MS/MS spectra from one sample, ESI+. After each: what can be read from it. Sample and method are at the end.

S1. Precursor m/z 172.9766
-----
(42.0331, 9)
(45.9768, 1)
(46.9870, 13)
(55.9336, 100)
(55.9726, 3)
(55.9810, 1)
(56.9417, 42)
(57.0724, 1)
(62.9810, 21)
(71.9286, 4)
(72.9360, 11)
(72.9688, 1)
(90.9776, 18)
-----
Reads as inorganic or metal-containing ion. (p = 0.80). Observed at 0.4 min.

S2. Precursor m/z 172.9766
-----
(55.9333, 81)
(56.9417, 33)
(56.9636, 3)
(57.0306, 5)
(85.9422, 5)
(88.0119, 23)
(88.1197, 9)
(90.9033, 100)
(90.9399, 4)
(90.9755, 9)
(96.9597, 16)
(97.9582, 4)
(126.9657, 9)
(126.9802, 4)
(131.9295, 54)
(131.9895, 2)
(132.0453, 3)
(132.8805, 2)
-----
Probably not a sample metabolite as such: iron adduct ion, FeC4H7NO3+. A better scan would help confirm this. (p = 0.94). Observed at 0.5 min.

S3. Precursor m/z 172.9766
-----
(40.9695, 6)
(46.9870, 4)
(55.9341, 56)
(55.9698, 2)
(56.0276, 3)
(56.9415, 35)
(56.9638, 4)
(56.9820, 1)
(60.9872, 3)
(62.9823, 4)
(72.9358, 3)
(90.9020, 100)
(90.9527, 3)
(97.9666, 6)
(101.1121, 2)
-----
Reads as inorganic or metal-containing ion. (p = 0.80). Observed at 0.5 min.

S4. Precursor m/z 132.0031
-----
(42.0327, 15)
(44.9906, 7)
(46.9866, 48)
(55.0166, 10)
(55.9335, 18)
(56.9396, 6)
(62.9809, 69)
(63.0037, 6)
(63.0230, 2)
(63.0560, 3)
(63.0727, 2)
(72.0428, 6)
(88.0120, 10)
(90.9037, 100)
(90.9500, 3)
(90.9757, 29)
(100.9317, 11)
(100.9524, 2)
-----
Reads as inorganic or metal-containing ion. (p = 0.80). Observed at 0.6 min.

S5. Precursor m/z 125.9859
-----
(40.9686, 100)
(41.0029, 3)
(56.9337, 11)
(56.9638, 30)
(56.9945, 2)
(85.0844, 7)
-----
Reads as inorganic or metal-containing ion. (p = 0.80). Observed at 0.6 min.

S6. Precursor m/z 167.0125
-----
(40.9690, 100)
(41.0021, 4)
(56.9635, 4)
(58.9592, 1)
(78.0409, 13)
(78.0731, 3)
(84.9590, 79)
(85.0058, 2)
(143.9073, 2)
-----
Reads as inorganic or metal-containing ion. (p = 0.80). Observed at 0.6 min.

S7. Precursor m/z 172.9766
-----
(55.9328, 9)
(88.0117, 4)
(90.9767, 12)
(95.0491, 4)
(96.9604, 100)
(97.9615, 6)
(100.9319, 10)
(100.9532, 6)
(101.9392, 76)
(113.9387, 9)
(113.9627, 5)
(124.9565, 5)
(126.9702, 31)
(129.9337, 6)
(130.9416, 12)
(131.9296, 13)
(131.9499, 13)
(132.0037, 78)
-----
Reads as inorganic or metal-containing ion. (p = 0.80). Observed at 0.6 min.

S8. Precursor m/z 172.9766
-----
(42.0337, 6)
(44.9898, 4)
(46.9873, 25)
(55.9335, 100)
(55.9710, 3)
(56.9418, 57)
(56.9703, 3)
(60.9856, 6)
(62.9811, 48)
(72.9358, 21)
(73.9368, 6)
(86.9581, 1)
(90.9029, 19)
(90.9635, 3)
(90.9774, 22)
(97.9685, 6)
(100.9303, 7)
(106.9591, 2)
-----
Reads as inorganic or metal-containing ion. (p = 0.80). Observed at 0.6 min.

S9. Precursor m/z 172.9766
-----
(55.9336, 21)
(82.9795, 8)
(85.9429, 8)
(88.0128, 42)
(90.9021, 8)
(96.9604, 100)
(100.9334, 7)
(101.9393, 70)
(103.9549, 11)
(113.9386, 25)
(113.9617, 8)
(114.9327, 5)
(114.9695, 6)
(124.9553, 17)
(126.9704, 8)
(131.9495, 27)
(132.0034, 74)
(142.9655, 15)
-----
Reads as inorganic or metal-containing ion. (p = 0.80). Observed at 0.6 min.

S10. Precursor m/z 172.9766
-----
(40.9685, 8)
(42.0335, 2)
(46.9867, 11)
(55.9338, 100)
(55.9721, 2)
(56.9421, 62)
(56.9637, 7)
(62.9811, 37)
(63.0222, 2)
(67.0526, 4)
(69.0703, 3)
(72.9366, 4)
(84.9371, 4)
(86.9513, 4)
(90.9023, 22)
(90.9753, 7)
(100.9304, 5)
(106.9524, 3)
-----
Reads as inorganic or metal-containing ion. (p = 0.80). Observed at 0.6 min.

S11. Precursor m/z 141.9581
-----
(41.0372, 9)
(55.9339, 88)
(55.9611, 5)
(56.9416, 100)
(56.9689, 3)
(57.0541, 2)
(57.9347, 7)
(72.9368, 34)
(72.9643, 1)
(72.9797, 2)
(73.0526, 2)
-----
Reads as inorganic or metal-containing ion. (p = 0.80). Observed at 0.6 min.

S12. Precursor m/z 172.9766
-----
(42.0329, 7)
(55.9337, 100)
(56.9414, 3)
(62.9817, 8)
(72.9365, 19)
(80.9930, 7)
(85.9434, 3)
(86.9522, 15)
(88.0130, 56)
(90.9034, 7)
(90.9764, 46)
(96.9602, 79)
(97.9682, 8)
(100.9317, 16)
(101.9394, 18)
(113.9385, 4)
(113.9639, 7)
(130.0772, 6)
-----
Reads as inorganic or metal-containing ion. (p = 0.80). Observed at 0.7 min.

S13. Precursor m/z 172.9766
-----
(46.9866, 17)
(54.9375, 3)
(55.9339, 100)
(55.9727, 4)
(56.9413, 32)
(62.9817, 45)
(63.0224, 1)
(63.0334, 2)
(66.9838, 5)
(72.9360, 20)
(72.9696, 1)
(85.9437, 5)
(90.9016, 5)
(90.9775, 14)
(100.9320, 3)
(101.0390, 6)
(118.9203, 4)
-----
Reads as inorganic or metal-containing ion. (p = 0.80). Observed at 0.7 min.

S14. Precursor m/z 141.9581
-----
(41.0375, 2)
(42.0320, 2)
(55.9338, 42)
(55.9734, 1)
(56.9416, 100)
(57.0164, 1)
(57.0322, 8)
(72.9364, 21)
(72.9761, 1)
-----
Reads as inorganic or metal-containing ion. (p = 0.80). Observed at 0.7 min.

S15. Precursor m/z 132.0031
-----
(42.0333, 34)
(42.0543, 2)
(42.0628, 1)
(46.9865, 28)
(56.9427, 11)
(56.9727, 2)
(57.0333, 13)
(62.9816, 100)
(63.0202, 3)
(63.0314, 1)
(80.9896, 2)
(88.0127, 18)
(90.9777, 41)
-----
Reads as inorganic or metal-containing ion. (p = 0.80). Observed at 0.7 min.

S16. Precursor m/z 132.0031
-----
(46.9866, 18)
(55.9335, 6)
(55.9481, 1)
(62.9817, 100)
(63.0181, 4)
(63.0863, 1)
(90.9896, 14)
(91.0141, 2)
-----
Reads as inorganic or metal-containing ion. (p = 0.80). Observed at 0.7 min.

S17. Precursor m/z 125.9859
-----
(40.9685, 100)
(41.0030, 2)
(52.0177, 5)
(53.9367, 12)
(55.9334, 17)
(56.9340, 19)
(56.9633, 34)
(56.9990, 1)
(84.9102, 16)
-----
Reads as inorganic or metal-containing ion. (p = 0.80). Observed at 0.7 min.

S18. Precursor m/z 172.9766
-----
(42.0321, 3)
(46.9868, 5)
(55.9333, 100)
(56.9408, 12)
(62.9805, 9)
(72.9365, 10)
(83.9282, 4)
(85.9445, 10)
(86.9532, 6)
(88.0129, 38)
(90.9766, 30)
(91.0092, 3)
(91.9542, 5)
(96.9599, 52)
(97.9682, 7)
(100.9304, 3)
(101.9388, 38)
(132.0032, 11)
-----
Reads as inorganic or metal-containing ion. (p = 0.80). Observed at 0.7 min.

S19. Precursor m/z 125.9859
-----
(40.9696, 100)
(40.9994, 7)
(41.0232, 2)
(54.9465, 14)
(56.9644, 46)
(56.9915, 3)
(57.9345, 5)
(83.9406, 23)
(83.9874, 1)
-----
Reads as inorganic or metal-containing ion. A better scan would help confirm this. (p = 0.76). Observed at 0.7 min.

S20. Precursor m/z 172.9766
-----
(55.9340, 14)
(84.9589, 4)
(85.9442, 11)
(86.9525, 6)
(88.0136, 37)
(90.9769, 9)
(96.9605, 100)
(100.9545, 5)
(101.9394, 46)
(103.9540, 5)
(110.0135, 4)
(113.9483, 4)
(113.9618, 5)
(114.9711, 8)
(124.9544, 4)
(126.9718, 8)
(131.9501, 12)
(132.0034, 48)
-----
Reads as inorganic or metal-containing ion. (p = 0.80). Observed at 0.7 min.

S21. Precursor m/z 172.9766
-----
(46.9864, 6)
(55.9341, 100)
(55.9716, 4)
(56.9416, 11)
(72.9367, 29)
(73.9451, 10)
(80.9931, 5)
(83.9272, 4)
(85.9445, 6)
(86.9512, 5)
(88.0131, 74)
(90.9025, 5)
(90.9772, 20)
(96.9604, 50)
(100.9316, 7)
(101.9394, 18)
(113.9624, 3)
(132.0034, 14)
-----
Reads as inorganic or metal-containing ion. (p = 0.80). Observed at 0.7 min.

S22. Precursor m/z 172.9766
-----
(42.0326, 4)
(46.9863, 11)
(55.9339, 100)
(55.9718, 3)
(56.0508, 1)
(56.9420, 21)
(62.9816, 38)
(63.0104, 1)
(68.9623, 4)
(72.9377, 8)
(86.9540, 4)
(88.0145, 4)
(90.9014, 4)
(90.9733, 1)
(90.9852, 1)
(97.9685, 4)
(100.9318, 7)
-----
Reads as inorganic or metal-containing ion. (p = 0.80). Observed at 0.7 min.

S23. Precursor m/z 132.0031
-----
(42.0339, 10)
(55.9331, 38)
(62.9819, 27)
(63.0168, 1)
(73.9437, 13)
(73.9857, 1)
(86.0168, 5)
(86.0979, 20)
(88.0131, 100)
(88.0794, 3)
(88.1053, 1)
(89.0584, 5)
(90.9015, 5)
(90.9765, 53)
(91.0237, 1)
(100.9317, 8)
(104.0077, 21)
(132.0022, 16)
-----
Probably not a sample metabolite as such: salt cluster ion, C3H4NO2Na2+. A better scan would help confirm this. (p = 0.95). Observed at 0.7 min.

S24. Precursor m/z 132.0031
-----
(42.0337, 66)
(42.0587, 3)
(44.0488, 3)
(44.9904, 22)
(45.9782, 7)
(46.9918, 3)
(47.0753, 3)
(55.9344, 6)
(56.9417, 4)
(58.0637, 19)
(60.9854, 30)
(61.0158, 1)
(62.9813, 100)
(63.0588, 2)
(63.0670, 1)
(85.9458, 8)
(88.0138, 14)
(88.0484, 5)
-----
Reads as inorganic or metal-containing ion. A better scan would help confirm this. (p = 0.78). Observed at 0.7 min.

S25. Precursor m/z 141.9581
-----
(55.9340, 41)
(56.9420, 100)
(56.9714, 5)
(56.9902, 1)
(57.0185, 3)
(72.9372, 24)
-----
Reads as inorganic or metal-containing ion. (p = 0.80). Observed at 0.7 min.

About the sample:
Organism: Thapsia garganica
Preparation in this study: Tissues snap frozen, stored at -20C, extracted and analysed by LC-MS on an Agilent 6545 Q-TOF.
Dataset: Thapsia Chemical Defense
MassIVE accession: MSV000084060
